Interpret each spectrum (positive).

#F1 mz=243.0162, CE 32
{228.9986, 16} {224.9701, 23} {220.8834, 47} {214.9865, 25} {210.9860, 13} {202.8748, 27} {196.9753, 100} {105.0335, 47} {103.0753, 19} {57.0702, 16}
Likely inorganic or metal-containing ion. (p = 0.80) The spectrum may be mixed. RT 1022 s.

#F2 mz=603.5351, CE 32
{603.5363, 100}[C39H71O4+ precursor] {123.1170, 13}[C9H15+] {109.1014, 26}[C8H13+] {95.0856, 47}[C7H11+] {85.1013, 13}[C6H13+] {83.0856, 12}[C6H11+] {81.0700, 41}[C6H9+] {71.0857, 20}[C5H11+] {67.0548, 30}[C5H7+] {57.0702, 24}[C4H9+]
Tentative composition C39H71O4+. (p = 0.81). RT 1032 s.

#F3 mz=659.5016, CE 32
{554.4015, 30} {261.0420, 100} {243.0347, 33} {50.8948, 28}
The ion is C39H72KO5+. Another ion of the same compound would help confirm this. RT 1031 s.

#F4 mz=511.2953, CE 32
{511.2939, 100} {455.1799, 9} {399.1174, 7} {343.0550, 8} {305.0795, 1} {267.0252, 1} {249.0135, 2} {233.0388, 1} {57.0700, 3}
The ion is C29H45NaO4P+. Another ion of the same compound would help confirm this. RT 1024 s.

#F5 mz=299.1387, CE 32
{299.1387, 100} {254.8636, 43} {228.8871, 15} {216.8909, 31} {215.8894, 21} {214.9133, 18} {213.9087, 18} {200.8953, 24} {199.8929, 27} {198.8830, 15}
Tentative composition C17H19N2O3+. A better scan would help confirm this. Some main peaks are unassigned, so the spectrum may be mixed. RT 1026 s.

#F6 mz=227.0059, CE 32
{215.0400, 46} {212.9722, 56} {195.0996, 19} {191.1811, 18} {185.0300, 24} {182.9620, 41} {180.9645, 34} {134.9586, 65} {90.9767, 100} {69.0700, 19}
Likely inorganic or metal-containing ion. A better scan would help confirm this. (p = 0.78) The spectrum may be mixed. RT 1025 s.

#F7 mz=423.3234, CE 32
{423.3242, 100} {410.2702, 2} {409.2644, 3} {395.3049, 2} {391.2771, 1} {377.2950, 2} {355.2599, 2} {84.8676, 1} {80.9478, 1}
The ion is C27H44NaO2+. Another ion of the same compound would help confirm this. RT 1025 s.

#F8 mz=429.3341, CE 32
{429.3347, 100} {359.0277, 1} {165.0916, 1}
Likely siloxane background ion. (p = 0.95). RT 1022 s.

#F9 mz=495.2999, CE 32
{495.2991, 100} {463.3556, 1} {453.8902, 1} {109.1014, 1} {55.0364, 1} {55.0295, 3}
The ion is C29H45NaO3P+. Another ion of the same compound would help confirm this. RT 1022 s.

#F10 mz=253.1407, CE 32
{253.1415, 100}[C12H22NaO4+ precursor] {211.8831, 11} {210.8841, 16} {197.1178, 52}[C11H17O3+ (loss of CH5NaO)] {179.1066, 8}[C11H15O2+ (loss of CH7NaO2)] {175.0065, 7} {141.0552, 18}[C7H9O3+ (loss of C5H13NaO)] {98.9844, 21} {87.0806, 31}[C5H11O+ (loss of C7H11NaO3)] {74.9378, 17}
Tentative composition C12H22NaO4+. (p = 0.64) The spectrum may be mixed. RT 1028 s.
Possible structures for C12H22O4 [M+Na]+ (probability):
- Dodecanedioic acid, O=C(O)CCCCCCCCCCC(=O)O: 0.39
- none of these: 0.61

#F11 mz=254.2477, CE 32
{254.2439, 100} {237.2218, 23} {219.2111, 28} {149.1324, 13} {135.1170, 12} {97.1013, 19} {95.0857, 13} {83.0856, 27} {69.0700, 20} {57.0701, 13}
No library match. Formula candidates: C16H32NO+, score 0.89. If C16H32NO+: peaks explained: 237.2218 C16H29O+, 219.2111 C16H27+, 135.1170 C10H15+, 97.1013 C7H13+, 95.0857 C7H11+, 83.0856 C6H11+, 69.0700 C5H9+, 57.0701 C4H9+. Precursor loses NH3 to 237.2218, H2O + NH3 to 219.2111. RT 1025 s.

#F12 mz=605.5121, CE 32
{605.5153, 100}[C36H70NaO5+ precursor] {109.1020, 3}[C8H13+] {95.0856, 4}[C7H11+] {83.0853, 2}[C6H11+] {81.0700, 4}[C6H9+] {71.0856, 2}[C5H11+] {69.0699, 2}[C5H9+] {67.0544, 3}[C5H7+] {57.0700, 3}[C4H9+] {55.0545, 2}[C4H7+]
Tentative composition C36H70NaO5+. RT 1028 s.

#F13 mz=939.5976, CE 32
{939.5975, 100}[C56H84NaO10+ precursor] {661.4108, 3}[C41H57O7+] {631.4097, 1} {234.9220, 1} {234.8755, 1} {219.1743, 14}[C15H23O+] {203.1384, 1} {184.0745, 1} {163.1098, 1}[C9H16NaO+] {145.0204, 1}
Tentatively CC(C)(C)c1cc(CCC(=O)OCC(CO)(COC(=O)CCc2cc(C(C)(C)C)c(O)c(C(C)(C)C)c2)COC(=O)CCc2cc(C(C)(C)C)c(O)c(C(C)(C)C)c2)cc(C(C)(C)C)c1O (C56H84O10, [M+Na]+). (p = 0.66). RT 1025 s.
Possible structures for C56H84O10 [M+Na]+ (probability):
- CC(C)(C)c1cc(CCC(=O)OCC(CO)(COC(=O)CCc2cc(C(C)(C)C)c(O)c(C(C)(C)C)c2)COC(=O)CCc2cc(C(C)(C)C)c(O)c(C(C)(C)C)c2)cc(C(C)(C)C)c1O: 0.66
- none of these: 0.34

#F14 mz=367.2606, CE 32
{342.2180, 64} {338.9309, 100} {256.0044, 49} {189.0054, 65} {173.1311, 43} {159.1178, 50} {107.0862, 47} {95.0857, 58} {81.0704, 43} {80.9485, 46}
The ion is C23H36NaO2+. Another ion of the same compound would help confirm this. The spectrum may be mixed. RT 1027 s.

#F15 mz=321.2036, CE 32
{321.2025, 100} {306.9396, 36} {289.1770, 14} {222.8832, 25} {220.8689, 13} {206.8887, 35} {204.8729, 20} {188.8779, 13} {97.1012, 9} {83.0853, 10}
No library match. No formula scored well. Precursor loses CH4O to 289.1770. Fragments with one fitting formula: 97.1012 C7H13+, 83.0853 C6H11+. The spectrum may be mixed. RT 1029 s.

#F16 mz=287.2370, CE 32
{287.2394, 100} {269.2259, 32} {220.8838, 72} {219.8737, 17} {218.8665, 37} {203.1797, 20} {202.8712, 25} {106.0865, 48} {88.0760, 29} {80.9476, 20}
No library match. No formula scored well. Precursor loses H2O to 269.2259. RT 1024 s.

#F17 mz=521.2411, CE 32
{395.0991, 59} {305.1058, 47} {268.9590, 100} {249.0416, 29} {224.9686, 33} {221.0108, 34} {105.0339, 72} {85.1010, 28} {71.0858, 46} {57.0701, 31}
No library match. No formula scored well. Fragments with one fitting formula: 85.1010 C6H13+, 71.0858 C5H11+, 57.0701 C4H9+. RT 1033 s.

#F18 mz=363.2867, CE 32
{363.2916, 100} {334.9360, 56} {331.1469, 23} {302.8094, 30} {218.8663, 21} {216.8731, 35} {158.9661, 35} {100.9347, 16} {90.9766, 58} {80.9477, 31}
Tentative composition C21H40NaO3+. Another ion of the same compound would help confirm this. RT 1028 s.

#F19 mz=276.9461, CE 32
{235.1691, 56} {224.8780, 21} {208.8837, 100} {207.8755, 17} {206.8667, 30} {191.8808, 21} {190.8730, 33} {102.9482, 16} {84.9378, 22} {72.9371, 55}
Likely inorganic or metal-containing ion. (p = 0.80). RT 1030 s.

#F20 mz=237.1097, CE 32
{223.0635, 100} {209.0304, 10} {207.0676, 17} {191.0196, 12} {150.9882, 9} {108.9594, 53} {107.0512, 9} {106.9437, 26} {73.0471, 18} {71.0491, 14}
Likely siloxane background ion. (p = 0.95) The spectrum may be mixed. RT 1025 s.

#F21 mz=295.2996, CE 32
{109.1012, 49}[C8H13+ (loss of C12H26O)] {97.1016, 43}[C7H13+ (loss of C13H26O)] {95.0856, 100}[C7H11+] {90.9768, 44} {85.1013, 38}[C6H13+] {83.0857, 39}[C6H11+] {81.0701, 59}[C6H9+] {71.0856, 59}[C5H11+] {67.0544, 36}[C5H7+] {57.0701, 68}[C4H9+]
Tentative composition C20H39O+. (p = 0.81) The spectrum may be mixed. RT 1026 s.

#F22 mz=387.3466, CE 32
{369.3364, 100}[C23H45O3+ (loss of H2O)] {123.1168, 21}[C9H15+] {109.1013, 37}[C8H13+] {97.1013, 30}[C7H13+] {95.0856, 57}[C7H11+] {85.1012, 34}[C6H13+] {83.0855, 23}[C6H11+] {81.0700, 35}[C6H9+] {71.0857, 53}[C5H11+] {57.0702, 62}[C4H9+]
A weak lead: MG 20:0, C23H46O4, [M+H]+. (p = 0.66). RT 1026 s.

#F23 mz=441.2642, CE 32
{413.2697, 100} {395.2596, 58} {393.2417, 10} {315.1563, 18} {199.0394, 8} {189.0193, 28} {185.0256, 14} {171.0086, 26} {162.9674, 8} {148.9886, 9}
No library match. No formula scored well. Precursor loses CO to 413.2697, CH2O2 to 395.2596. The spectrum may be mixed. RT 1025 s.

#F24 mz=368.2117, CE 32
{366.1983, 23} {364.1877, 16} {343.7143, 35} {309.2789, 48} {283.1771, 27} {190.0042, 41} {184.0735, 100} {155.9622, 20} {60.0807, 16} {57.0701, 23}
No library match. No formula scored well. Fragments with one fitting formula: 60.0807 C3H10N+, 57.0701 C4H9+. RT 1026 s.

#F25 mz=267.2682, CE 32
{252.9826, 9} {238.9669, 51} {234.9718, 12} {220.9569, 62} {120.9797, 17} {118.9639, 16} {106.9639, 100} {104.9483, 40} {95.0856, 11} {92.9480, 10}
Tentative composition C18H35O+. Some main peaks are unassigned, so the spectrum may be mixed. The spectrum may be mixed. RT 1033 s.

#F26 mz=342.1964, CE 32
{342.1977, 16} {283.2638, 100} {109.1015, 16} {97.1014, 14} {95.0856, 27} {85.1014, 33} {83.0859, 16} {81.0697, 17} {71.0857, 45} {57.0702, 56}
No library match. No formula scored well. Fragments with one fitting formula: 109.1015 C8H13+, 97.1014 C7H13+, 95.0856 C7H11+, 85.1014 C6H13+, 83.0859 C6H11+, 81.0697 C6H9+, 71.0857 C5H11+, 57.0702 C4H9+. The spectrum may be mixed. RT 1022 s.

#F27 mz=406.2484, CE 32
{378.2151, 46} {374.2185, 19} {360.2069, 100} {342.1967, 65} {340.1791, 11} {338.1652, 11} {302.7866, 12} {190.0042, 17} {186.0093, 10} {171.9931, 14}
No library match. No formula scored well. Precursor loses C2H6O to 360.2069. RT 1023 s.

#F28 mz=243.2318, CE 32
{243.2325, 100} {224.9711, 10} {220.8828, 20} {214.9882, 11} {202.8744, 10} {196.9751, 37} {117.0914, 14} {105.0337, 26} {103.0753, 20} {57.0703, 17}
Likely formula C15H30O2 ([M+H]+, ion C15H31O2+). The spectrum may be mixed. RT 1022 s.

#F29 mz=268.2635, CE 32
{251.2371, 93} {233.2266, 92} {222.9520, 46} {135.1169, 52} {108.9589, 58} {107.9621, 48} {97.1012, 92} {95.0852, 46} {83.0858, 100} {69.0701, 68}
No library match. Formula candidates: C17H34NO+, score 0.65. If C17H34NO+: fragment formulas: 251.2371 C17H31O+, 233.2266 C17H29+, 135.1169 C10H15+, 97.1012 C7H13+, 95.0852 C7H11+, 83.0858 C6H11+, 69.0701 C5H9+. Precursor loses NH3 to 251.2371, H2O + NH3 to 233.2266. The spectrum may be mixed. RT 1025 s.

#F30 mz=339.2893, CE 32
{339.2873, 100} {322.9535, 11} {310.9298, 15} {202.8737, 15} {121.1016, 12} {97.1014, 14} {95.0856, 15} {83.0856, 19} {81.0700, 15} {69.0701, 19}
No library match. No formula scored well. Fragments with one fitting formula: 121.1016 C9H13+, 97.1014 C7H13+, 95.0856 C7H11+, 83.0856 C6H11+, 81.0700 C6H9+, 69.0701 C5H9+. RT 1023 s.

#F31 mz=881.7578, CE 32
{881.7588, 100}[C55H102NaO6+ precursor] {625.5209, 6} {603.5355, 5}[C39H71O4+] {601.5177, 7} {597.4866, 8}[C37H66NaO4+] {579.5345, 6} {575.5060, 5}[C37H67O4+] {109.1015, 4}[C8H13+] {95.0857, 7}[C7H11+] {81.0701, 5}[C6H9+]
Likely formula C55H102O6 ([M+Na]+, ion C55H102NaO6+). Class: Glycerolipids. (p = 0.79). RT 1027 s.

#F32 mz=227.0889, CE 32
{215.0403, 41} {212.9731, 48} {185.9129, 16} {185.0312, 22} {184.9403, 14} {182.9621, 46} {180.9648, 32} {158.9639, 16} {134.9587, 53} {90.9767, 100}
Likely inorganic or metal-containing ion. (p = 0.80) The spectrum may be mixed. RT 1027 s.

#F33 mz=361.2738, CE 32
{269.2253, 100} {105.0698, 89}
The ion is C23H37O3+. A better scan would help confirm this. RT 1024 s.

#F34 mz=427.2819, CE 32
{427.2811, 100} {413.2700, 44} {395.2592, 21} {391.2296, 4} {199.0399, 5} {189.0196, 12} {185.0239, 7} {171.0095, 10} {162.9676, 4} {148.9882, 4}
The ion is C25H40NaO4+. A better scan would help confirm this. RT 1025 s.

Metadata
Instrument: Thermo Q Exactive HF-X Orbitrap
Run type: pooled QC
Sample metadata: chromatography: Reversed phase; Acquity UPLC HSS T3 C18 (100 x 2.1mm, 1.8um); material: Seminal plasma
Study: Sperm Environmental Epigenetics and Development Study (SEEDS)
